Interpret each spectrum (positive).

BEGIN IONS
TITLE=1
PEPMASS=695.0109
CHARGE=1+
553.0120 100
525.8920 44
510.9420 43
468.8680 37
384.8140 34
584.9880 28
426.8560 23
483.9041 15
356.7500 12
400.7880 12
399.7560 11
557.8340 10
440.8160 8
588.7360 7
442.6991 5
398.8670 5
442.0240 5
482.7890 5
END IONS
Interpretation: Reads as inorganic or metal-containing ion. Confidence 0.65. tR 40.1 min.

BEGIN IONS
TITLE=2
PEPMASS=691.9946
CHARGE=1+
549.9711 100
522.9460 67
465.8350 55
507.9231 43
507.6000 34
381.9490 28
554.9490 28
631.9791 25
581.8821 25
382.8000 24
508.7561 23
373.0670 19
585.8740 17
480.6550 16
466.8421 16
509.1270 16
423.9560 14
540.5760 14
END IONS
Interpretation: Reads as inorganic or metal-containing ion. Confidence 0.65. tR 40.1 min.

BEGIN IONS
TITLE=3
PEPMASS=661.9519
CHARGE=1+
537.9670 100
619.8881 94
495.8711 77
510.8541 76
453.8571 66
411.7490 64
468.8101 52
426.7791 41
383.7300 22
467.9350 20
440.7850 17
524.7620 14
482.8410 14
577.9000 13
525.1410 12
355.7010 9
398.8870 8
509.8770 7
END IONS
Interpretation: Reads as inorganic or metal-containing ion. Confidence 0.65. tR 40.1 min.

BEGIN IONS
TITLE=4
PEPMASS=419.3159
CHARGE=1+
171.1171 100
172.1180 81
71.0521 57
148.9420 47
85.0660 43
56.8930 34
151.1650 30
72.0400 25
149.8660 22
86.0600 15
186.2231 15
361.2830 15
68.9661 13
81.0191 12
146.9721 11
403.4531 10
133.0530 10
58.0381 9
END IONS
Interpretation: Ion formula probably C26H43O4+. Some main peaks are unassigned, so the spectrum may be mixed. tR 40.1 min.

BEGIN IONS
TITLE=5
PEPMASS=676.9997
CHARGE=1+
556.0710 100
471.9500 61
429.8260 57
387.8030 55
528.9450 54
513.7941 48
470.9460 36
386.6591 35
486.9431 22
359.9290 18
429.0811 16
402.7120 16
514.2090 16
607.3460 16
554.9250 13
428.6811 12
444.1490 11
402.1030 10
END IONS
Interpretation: Reads as inorganic or metal-containing ion. Confidence 0.65. tR 40.1 min.

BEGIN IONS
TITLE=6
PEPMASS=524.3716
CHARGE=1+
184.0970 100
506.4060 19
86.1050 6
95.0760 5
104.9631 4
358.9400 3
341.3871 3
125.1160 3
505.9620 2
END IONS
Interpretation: Composition C26H55NO7P+; not identified further. Class: Glycerophospholipids. A better scan would help confirm this. Confidence 0.95. tR 40.1 min.
Assigned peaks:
184.0970: C9H14NO3+

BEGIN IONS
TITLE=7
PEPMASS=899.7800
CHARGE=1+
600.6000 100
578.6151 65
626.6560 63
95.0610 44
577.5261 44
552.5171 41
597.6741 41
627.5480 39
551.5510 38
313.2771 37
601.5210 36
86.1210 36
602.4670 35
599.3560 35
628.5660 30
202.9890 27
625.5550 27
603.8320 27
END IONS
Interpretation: Ion formula probably C56H103N2O6+. Another ion of the same compound would help confirm this. tR 40.1 min.

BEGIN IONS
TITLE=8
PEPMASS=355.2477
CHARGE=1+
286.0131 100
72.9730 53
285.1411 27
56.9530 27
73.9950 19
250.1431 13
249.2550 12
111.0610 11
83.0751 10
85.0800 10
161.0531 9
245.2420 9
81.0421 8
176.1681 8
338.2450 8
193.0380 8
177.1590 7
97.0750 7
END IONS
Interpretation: Reads as siloxane background ion. A better scan would help confirm this. Confidence 0.93. tR 40.1 min.

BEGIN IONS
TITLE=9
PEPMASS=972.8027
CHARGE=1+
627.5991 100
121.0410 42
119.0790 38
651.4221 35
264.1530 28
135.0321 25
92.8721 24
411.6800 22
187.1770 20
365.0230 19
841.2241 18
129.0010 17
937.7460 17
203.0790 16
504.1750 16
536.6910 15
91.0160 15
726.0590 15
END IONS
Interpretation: Ion formula probably C63H106NO6+. Some main peaks are unassigned, so the spectrum may be mixed. tR 40.1 min.

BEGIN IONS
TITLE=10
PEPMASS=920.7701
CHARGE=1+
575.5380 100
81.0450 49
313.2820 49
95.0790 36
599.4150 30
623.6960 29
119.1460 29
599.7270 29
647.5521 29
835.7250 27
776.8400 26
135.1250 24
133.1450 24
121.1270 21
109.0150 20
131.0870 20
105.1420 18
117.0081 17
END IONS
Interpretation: Ion formula probably C59H102NO6+. Some main peaks are unassigned, so the spectrum may be mixed. tR 40.1 min.

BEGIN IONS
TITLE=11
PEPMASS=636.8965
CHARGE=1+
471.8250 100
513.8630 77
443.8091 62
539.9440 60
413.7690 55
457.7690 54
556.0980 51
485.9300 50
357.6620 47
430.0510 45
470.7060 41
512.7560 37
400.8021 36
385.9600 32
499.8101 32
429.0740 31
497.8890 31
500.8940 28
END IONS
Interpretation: Reads as inorganic or metal-containing ion. Confidence 0.65. tR 40.0 min.

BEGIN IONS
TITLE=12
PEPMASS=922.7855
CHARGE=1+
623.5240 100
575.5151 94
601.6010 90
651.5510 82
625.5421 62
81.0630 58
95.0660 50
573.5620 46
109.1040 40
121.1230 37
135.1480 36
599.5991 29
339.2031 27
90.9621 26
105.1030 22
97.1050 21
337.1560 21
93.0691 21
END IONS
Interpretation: Composition C59H104NO6+; not identified further. tR 40.1 min.

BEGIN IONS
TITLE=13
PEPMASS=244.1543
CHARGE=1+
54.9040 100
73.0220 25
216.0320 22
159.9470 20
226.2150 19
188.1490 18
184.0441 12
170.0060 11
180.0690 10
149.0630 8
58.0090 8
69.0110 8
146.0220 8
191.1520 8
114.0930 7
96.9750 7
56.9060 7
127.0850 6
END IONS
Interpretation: Ion formula probably C12H22NO4+. Some main peaks are unassigned, so the spectrum may be mixed. tR 40.0 min.

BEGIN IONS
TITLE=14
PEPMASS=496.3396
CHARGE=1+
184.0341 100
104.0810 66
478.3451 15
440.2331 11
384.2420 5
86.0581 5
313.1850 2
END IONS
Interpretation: Composition C24H51NO7P+; not identified further. A better scan would help confirm this. Some main peaks are unassigned, so the spectrum may be mixed. tR 40.1 min.

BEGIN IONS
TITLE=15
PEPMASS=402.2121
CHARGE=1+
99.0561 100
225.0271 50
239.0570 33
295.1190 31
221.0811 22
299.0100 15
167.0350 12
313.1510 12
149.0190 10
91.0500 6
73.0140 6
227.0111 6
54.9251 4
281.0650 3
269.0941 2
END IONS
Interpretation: Reads as siloxane background ion. A better scan would help confirm this. Confidence 0.93. tR 40.1 min.

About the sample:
Organism or sample type: Homo sapiens
MS platform: Orbitrap Eclipse
Study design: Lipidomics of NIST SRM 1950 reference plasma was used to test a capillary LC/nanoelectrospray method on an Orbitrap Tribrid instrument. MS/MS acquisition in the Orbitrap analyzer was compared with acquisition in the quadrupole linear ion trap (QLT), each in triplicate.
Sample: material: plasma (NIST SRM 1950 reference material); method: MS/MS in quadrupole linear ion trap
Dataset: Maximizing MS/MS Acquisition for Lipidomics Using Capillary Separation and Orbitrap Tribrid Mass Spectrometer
